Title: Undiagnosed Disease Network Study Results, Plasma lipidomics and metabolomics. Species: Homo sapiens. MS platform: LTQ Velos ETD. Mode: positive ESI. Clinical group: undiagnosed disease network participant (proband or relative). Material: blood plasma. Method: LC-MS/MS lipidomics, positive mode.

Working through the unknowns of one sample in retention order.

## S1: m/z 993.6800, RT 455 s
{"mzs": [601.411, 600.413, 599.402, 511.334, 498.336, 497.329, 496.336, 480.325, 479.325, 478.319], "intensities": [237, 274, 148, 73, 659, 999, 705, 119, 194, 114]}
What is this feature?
Best ion formula, uncertain: C48H101N2O14P2+. The selected precursor is its M+2 isotope peak. (p = 0.65)

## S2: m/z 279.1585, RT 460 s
{"mzs": [275.931, 261.220, 173.132, 149.135, 149.023, 137.133, 123.117, 121.101, 109.101, 95.085], "intensities": [16, 32, 24, 20, 999, 21, 27, 19, 47, 52], "label": ["", "", "", "", "C8H5O3+ (loss of C8H18O)", "", "", "", "C8H13+ (loss of C8H10O4)", "C7H11+ (loss of C9H12O4)"]}
What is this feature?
Tentatively Dibutyl phthalate, CCCCOC(=O)c1ccccc1C(=O)OCCCC or a related isomer (C16H22O4, [M+H]+). Likely class: Benzene and substituted derivatives. (p = 0.51).
Structure candidates for C16H22O4 [M+H]+, most likely first: Dibutyl phthalate, CCCCOC(=O)c1ccccc1C(=O)OCCCC 0.51; Diisobutyl phthalate, CC(C)COC(=O)c1ccccc1C(=O)OCC(C)C 0.07; MEHP, CCCCC(CC)COC(=O)c1ccccc1C(=O)O 0.05; not listed 0.37

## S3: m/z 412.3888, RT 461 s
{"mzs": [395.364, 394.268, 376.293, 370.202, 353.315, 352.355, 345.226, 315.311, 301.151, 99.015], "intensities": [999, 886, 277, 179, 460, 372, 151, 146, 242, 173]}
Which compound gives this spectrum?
Best ion formula, uncertain: C24H50N3O2+.

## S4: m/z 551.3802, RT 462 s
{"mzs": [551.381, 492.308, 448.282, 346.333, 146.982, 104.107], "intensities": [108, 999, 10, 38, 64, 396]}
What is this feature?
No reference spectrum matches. Formula: undetermined. Neutral losses: C3H9N to 492.308. By mass alone: 104.107 C5H14NO+.

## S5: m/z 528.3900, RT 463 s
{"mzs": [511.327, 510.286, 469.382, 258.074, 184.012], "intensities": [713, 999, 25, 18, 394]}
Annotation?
Best ion formula, uncertain: C29H54NO7+. A better scan would help confirm this. Some main peaks are unassigned, so the spectrum may be mixed.

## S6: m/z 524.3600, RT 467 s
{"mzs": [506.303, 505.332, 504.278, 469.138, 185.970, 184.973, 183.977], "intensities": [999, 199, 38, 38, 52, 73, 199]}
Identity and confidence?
Best ion formula, uncertain: C26H53NO7P+. The selected precursor is its M+2 isotope peak.

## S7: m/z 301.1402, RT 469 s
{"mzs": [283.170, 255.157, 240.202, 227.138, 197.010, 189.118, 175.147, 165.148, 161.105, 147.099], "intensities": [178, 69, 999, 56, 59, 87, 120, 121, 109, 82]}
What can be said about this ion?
Ion formula C16H22NaO4+; adduct and structure open. Another ion of the same compound would help confirm this. Some main peaks are unassigned, so the spectrum may be mixed.

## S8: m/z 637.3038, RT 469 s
{"mzs": [637.306, 581.243, 525.180, 469.117, 393.087, 337.024, 295.110, 239.047, 147.117], "intensities": [145, 999, 355, 38, 156, 61, 11, 15, 15], "label": ["C33H51O8P2+ precursor", "C29H43O8P2+ (loss of C4H8)", "C25H35O8P2+ (loss of C8H16)", "", "C15H23O8P2+", "C11H15O8P2+", "", "", ""]}
Identity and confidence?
Best ion formula, uncertain: C33H51O8P2+. Another ion of the same compound would help confirm this. (p = 0.63)
